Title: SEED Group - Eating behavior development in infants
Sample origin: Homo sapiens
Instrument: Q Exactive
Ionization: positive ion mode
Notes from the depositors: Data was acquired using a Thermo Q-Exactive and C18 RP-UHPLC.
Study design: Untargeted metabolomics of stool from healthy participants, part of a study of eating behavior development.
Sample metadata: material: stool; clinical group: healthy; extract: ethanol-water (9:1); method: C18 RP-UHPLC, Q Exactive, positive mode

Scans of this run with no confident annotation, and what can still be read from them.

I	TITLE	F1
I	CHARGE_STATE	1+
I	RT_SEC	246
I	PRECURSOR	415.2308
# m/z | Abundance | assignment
415.230 | 100 | C19H36NaO8+ precursor
89.060 | 25 | C4H9O2+
133.086 | 14 | 
177.113 | 3 | C8H17O4+
87.044 | 2 | C4H7O2+
81.070 | 2 | C6H9+
73.029 | 2 | C3H5O2+
368.880 | 1 | 
243.120 | 1 | C10H20NaO5+
95.086 | 1 | C7H11+
119.085 | 1 | C9H11+
107.085 | 1 | C8H11+
69.070 | 1 | 
70.065 | 1 | 
121.101 | 1 | 
133.065 | 1 | 
392.993 | 1 | 
93.070 | 1 | 
67.055 | 1 | 
86.096 | 1 | 
225.044 | 1 | 
105.070 | 1 | 
175.149 | 1 | 
55.055 | 1 | 
147.117 | 1 | 
Result: Tentative composition C19H36NaO8+. This ion alone may not settle the call. Estimated probability 0.70.

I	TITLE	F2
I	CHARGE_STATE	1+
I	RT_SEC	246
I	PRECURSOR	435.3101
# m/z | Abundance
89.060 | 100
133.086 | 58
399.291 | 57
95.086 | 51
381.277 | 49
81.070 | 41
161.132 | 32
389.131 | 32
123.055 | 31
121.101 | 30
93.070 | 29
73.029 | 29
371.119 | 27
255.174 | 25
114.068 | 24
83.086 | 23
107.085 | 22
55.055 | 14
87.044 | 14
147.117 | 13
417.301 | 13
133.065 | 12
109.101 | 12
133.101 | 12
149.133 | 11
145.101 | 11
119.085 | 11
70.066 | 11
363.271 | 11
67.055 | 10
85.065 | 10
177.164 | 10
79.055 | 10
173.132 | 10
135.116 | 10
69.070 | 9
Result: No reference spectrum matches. Formula: undetermined. Losses from the precursor: H2O to 417.301. Low-mass fragments fit 161.132 C12H17+, 149.133 C11H17+, 147.117 C11H15+, 145.101 C11H13+, 135.116 C10H15+, 123.055 C6H7N2O+, 121.101 C9H13+, 119.085 C9H11+, 109.101 C8H13+, 107.085 C8H11+, 95.086 C7H11+, 93.070 C7H9+, 89.060 C4H9O2+, 87.044 C4H7O2+, 85.065 C5H9O+, 83.086 C6H11+, 81.070 C6H9+, 79.055 C6H7+, 73.029 C3H5O2+, 70.066 C4H8N+, 69.070 C5H9+, 67.055 C5H7+, 55.055 C4H7+. Possible markers: 89.060 (polyethylene glycol unit).

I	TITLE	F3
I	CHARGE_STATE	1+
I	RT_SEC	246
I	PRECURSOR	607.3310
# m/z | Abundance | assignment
89.060 | 100 | C4H9O2+
133.086 | 49 | 
87.044 | 18 | C4H7O2+
177.112 | 16 | C8H17O4+
73.029 | 14 | C3H5O2+
73.065 | 9 | C4H9O+
80.055 | 9 | 
607.331 | 9 | C29H51O13+ precursor
188.103 | 7 | 
283.174 | 6 | C12H27O7+
144.077 | 6 | 
90.063 | 5 | 
447.346 | 5 | 
221.138 | 5 | C10H21O5+
180.103 | 5 | 
113.060 | 5 | C6H9O2+
166.090 | 3 | 
134.089 | 3 | 
131.070 | 3 | 
67.016 | 3 | 
102.068 | 2 | 
124.080 | 2 | 
79.054 | 2 | 
81.070 | 2 | 
67.055 | 2 | 
95.085 | 2 | 
58.042 | 2 | 
146.094 | 2 | 
107.070 | 2 | 
317.153 | 2 | 
117.091 | 1 | 
95.049 | 1 | 
93.070 | 1 | 
71.050 | 1 | 
137.062 | 1 | 
421.786 | 1 | 
Result: Tentative composition C29H51O13+. This scan alone may not settle the call. Estimated probability 0.83.
Candidates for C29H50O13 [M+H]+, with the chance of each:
O=Cc1ccc(OCCOCCOCCOCCOCCOCCOCCOCCOCCOCCOCCO)cc1, p=0.15
other, p=0.85

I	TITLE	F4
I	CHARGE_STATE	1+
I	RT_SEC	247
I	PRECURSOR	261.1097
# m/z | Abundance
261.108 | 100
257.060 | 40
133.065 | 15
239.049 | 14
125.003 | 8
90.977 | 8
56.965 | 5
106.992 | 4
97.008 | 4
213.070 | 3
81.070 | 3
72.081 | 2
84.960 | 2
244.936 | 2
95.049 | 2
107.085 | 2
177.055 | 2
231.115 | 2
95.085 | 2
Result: Tentative composition C13H18NaO4+. This ion alone may not settle the call.

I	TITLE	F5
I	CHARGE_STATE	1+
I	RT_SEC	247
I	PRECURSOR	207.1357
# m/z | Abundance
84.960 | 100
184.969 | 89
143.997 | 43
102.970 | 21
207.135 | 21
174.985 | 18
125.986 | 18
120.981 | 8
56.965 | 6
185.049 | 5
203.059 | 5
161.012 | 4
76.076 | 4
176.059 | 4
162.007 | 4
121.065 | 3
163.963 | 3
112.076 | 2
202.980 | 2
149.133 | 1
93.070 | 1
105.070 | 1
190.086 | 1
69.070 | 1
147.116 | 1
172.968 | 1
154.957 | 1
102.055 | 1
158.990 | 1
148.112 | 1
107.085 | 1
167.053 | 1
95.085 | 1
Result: Ion formula C11H20NaO2+; adduct and structure open. This ion alone may not settle the call. Much of the strong signal is not assigned to this ion.

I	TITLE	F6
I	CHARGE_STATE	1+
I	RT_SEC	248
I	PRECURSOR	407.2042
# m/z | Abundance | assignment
407.204 | 100 | C20H32NaO7+ precursor
149.096 | 28 | C10H13O+
351.142 | 15 | C16H24NaO7+ (loss of C4H8)
131.086 | 11 | C10H11+
227.089 | 9 | C9H16NaO5+
155.068 | 9 | C6H12NaO3+
353.248 | 8 | 
107.086 | 8 | C8H11+
89.060 | 7 | C4H9O2+
171.063 | 6 | C6H12NaO4+
150.100 | 6 | 
83.011 | 5 | C2H4NaO2+
167.068 | 5 | C7H12NaO3+
133.086 | 4 | 
198.086 | 4 | 
141.052 | 4 | C5H10NaO3+
79.054 | 4 | C6H7+
209.116 | 4 | C12H17O3+
68.024 | 4 | 
183.063 | 4 | C7H12NaO4+
73.065 | 3 | C4H9O+
93.070 | 3 | C7H9+
243.137 | 3 | 
335.237 | 3 | 
153.052 | 3 | C6H10NaO3+
105.070 | 3 | C8H9+
145.102 | 3 | C11H13+
371.258 | 3 | 
269.138 | 3 | C14H21O5+
81.070 | 3 | C6H9+
98.034 | 3 | 
95.049 | 3 | C6H7O+
123.042 | 3 | C5H8NaO2+
307.242 | 3 | 
95.086 | 2 | C7H11+
121.101 | 2 | C9H13+
Result: Likely formula C20H32O7 ([M+Na]+, ion C20H32NaO7+). Estimated probability 0.74.

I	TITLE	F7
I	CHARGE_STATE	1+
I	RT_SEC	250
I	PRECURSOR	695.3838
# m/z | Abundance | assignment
695.381 | 100 | C31H60NaO15+ precursor
89.060 | 40 | C4H9O2+
133.086 | 26 | 
81.034 | 21 | C5H5O+
79.055 | 17 | C6H7+
83.049 | 10 | C5H7O+
93.070 | 9 | C7H9+
95.086 | 8 | C7H11+
87.044 | 8 | C4H7O2+
95.049 | 8 | C6H7O+
177.112 | 6 | C8H17O4+
367.179 | 6 | 
447.342 | 6 | 
73.028 | 6 | C3H5O2+
67.055 | 6 | C5H7+
91.054 | 5 | C7H7+
105.070 | 5 | C8H9+
55.055 | 5 | C4H7+
81.070 | 5 | C6H9+
119.086 | 5 | C9H11+
131.071 | 5 | C6H11O3+
85.065 | 5 | C5H9O+
117.069 | 4 | C9H9+
107.086 | 4 | C8H11+
259.211 | 4 | 
Result: Likely formula C31H60O15 ([M+Na]+, ion C31H60NaO15+). This ion alone may not settle the call. Estimated probability 0.88.

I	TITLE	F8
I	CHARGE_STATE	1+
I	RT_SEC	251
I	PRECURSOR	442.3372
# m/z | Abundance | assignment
59.050 | 100 | C3H7O+
117.091 | 37 | C6H13O2+
175.133 | 13 | C9H19O3+
57.034 | 8 | C3H5O+
233.175 | 4 | 
115.075 | 4 | 
425.311 | 2 | 
99.080 | 2 | 
60.053 | 1 | 
101.096 | 1 | 
251.185 | 1 | 
Result: Likely PPG (7), CC(O)COC(C)COC(C)COC(C)COC(C)COC(C)COC(C)CO (C21H44O8, [M+NH4]+). Class: Organooxygen compounds. Estimated probability 0.86.
Candidates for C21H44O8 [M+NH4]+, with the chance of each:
PPG (7), CC(O)COC(C)COC(C)COC(C)COC(C)COC(C)COC(C)CO, p=0.86
CC(O)COCC(C)OCC(C)OCC(C)OCC(C)OCC(C)OCC(C)O, p=0.03
other, p=0.11

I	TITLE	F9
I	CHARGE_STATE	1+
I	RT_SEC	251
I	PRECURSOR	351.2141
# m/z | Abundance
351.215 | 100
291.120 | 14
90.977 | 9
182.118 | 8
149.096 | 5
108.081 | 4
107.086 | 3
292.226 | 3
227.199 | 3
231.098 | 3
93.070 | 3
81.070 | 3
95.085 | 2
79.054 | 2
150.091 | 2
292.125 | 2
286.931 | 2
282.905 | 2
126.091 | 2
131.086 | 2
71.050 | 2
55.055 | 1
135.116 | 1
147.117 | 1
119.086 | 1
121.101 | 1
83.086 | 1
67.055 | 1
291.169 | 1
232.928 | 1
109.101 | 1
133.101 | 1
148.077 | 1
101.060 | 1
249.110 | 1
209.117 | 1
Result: Tentative composition C18H32NaO5+. This ion alone may not settle the call.

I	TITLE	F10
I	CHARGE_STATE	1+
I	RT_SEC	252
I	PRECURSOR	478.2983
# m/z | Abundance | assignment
380.331 | 100 | C27H42N+ (loss of H2O4S)
478.298 | 62 | C27H44NO4S+ precursor
398.342 | 37 | C27H44NO+ (loss of SO3)
381.334 | 13 | 
399.345 | 5 | 
98.096 | 1 | 
Result: Tentative composition C27H44NO4S+. Estimated probability 0.63.

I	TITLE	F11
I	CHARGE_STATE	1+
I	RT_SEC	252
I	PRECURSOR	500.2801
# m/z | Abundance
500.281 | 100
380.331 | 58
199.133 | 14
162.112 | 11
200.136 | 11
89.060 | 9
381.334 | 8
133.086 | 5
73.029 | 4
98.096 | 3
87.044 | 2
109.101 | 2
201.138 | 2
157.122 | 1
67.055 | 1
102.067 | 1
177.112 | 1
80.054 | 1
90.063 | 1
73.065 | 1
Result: Tentative composition C27H43NNaO4S+. This ion alone may not settle the call.

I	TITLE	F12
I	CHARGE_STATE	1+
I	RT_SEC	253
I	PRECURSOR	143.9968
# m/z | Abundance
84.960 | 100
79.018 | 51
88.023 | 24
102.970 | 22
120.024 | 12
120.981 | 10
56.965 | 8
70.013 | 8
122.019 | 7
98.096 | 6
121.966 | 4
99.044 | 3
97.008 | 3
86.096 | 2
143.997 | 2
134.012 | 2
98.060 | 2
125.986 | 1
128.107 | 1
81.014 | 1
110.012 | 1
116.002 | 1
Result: Reads as inorganic or metal-containing ion. This scan alone may not settle the call. Estimated probability 0.78.

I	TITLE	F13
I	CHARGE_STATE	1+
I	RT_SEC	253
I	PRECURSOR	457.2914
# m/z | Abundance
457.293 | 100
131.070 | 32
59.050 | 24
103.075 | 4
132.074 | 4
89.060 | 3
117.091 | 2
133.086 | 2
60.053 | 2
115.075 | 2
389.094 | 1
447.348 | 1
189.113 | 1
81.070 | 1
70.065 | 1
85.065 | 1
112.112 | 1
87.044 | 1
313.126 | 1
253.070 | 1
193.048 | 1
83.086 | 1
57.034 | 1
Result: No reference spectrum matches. Ranked ion formulas (unconfirmed): C23H41N2O7+ 0.17. Low-mass fragments fit 131.070 C6H11O3+, 117.091 C6H13O2+, 103.075 C5H11O2+, 89.060 C4H9O2+, 59.050 C3H7O+.

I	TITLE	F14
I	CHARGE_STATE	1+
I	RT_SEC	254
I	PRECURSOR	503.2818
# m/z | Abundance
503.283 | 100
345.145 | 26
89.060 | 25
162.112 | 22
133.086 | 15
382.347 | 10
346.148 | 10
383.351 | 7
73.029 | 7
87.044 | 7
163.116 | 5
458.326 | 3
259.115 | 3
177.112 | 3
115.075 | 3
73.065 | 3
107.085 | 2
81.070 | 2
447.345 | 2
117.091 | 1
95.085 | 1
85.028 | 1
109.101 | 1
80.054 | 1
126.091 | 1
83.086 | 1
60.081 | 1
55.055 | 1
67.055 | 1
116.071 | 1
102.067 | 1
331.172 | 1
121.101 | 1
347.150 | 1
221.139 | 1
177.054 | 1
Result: Tentative composition C23H44NaO10+. This ion alone may not settle the call.

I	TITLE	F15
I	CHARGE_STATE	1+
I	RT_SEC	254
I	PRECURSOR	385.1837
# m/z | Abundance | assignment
232.928 | 100 | 
250.939 | 72 | 
89.060 | 68 | C4H9O2+
123.042 | 37 | C5H8NaO2+
133.086 | 30 | 
214.918 | 18 | 
137.057 | 17 | C6H10NaO2+
255.120 | 17 | C11H20NaO5+
95.086 | 17 | C7H11+
97.065 | 16 | C6H9O+
109.101 | 16 | C8H13+
93.070 | 15 | C7H9+
67.055 | 15 | C5H7+
81.070 | 15 | C6H9+
109.065 | 14 | C7H9O+
83.086 | 13 | C6H11+
204.933 | 13 | 
197.078 | 13 | C8H14NaO4+
79.054 | 13 | C6H7+
133.101 | 13 | 
121.101 | 12 | C9H13+
177.089 | 12 | C9H14NaO2+
132.011 | 12 | 
105.070 | 11 | C8H9+
119.086 | 10 | C9H11+
121.064 | 7 | C8H9O+
99.044 | 7 | C5H7O2+
126.091 | 7 | 
70.065 | 7 | 
55.055 | 7 | C4H7+
187.148 | 6 | C14H19+
57.070 | 6 | C4H9+
107.086 | 6 | C8H11+
69.070 | 6 | C5H9+
135.116 | 6 | C10H15+
145.101 | 6 | C11H13+
Result: Tentative composition C17H30NaO8+. This ion alone may not settle the call. Estimated probability 0.68.
